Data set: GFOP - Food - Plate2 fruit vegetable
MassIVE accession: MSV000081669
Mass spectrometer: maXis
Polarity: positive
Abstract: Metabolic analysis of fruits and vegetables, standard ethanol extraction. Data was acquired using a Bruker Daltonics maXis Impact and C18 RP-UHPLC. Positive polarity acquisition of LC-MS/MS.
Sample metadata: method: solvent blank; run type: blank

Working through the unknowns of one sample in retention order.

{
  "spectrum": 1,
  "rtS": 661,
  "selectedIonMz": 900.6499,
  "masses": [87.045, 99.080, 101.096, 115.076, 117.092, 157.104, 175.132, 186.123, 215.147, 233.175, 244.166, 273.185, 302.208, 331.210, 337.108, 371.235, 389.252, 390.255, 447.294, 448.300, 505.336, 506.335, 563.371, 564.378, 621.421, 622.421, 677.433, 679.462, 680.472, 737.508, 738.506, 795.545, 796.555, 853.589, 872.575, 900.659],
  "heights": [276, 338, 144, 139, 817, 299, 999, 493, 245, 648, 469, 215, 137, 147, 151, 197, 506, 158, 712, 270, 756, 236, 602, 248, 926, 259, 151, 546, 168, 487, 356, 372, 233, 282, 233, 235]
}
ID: Small ions: 117.092 C6H13O2+, 101.096 C6H13O+, 87.045 C4H7O2+. No confident formula. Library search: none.

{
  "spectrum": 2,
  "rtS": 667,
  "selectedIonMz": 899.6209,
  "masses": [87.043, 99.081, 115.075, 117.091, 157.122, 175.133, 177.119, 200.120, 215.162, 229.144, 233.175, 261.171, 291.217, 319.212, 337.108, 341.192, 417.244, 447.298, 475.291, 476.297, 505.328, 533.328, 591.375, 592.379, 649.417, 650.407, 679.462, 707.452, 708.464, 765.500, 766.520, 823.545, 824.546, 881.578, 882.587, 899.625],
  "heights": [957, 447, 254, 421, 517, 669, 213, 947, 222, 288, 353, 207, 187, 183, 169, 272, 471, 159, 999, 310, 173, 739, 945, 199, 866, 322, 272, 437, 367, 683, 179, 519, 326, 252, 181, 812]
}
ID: Small ions: 117.091 C6H13O2+, 99.081 C6H11O+. No confident formula. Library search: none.

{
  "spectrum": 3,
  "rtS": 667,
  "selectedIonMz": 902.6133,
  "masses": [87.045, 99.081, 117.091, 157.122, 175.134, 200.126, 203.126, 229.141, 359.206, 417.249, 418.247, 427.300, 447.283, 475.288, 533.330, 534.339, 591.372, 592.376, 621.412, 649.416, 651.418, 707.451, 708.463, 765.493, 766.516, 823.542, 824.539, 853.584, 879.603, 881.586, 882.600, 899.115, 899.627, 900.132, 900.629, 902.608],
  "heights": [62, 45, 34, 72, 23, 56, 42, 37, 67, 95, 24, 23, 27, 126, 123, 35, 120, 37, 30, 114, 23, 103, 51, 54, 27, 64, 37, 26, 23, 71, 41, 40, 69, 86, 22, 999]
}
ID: Small ions: 117.091 C6H13O2+, 99.081 C6H11O+, 87.045 C4H7O2+. No confident formula. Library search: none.

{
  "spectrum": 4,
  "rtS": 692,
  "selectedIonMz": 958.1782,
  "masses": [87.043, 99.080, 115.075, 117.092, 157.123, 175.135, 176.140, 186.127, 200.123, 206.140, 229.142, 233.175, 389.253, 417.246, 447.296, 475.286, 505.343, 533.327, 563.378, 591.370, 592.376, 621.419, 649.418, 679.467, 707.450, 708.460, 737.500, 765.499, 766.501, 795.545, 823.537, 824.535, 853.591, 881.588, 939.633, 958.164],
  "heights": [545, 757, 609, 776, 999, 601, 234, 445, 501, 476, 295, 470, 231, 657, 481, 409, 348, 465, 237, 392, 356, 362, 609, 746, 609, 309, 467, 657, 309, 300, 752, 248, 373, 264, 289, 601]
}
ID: Small ions: 117.092 C6H13O2+, 87.043 C4H7O2+. No confident formula. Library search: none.

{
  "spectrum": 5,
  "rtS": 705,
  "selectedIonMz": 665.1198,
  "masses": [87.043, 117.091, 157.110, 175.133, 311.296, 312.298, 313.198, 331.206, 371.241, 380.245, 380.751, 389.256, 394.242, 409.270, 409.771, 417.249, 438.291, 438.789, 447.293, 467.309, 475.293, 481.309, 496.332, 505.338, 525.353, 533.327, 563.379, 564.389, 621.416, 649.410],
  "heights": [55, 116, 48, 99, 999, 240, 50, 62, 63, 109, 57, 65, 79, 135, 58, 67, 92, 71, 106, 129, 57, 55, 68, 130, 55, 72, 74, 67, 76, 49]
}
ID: Small ions: 117.091 C6H13O2+, 87.043 C4H7O2+. No confident formula. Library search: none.

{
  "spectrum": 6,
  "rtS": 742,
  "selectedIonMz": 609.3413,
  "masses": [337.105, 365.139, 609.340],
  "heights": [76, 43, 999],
  "annotation": ["C18H18NaO5+", "", "C34H50NaO8+ (precursor)"]
}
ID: Ion formula probably C34H50NaO8+.

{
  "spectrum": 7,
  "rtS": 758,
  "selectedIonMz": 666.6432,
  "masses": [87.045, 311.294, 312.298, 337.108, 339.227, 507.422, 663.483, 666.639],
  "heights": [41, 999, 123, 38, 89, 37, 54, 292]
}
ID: Tentative formulas, best first: C42H84NO4+ (49% of fragment height). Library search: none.

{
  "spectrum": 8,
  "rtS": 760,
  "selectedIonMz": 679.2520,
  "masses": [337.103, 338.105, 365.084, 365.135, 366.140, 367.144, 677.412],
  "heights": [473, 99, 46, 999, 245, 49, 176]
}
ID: Tentative formulas, best first: C33H44O13P+ (87% of fragment height). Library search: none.

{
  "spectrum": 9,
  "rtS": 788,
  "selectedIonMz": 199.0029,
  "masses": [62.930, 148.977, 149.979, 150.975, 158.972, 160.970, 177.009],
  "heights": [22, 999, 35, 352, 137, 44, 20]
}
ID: Reads as inorganic or metal-containing ion.

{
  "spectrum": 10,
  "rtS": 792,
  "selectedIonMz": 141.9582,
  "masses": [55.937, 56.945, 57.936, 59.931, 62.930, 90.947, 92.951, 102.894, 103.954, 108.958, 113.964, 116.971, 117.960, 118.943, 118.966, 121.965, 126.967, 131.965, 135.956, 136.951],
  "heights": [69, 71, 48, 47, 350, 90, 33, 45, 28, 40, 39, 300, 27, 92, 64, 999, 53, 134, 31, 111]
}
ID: Reads as inorganic or metal-containing ion.

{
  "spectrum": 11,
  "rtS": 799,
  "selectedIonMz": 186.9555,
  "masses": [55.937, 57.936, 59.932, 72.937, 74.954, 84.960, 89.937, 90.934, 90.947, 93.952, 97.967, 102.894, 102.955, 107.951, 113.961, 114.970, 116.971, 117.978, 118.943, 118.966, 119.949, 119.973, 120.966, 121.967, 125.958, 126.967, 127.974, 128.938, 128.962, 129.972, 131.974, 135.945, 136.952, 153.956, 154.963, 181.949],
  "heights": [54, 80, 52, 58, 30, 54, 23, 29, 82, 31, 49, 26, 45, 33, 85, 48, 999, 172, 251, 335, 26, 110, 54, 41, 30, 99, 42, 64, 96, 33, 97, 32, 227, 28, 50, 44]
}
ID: Reads as inorganic or metal-containing ion.
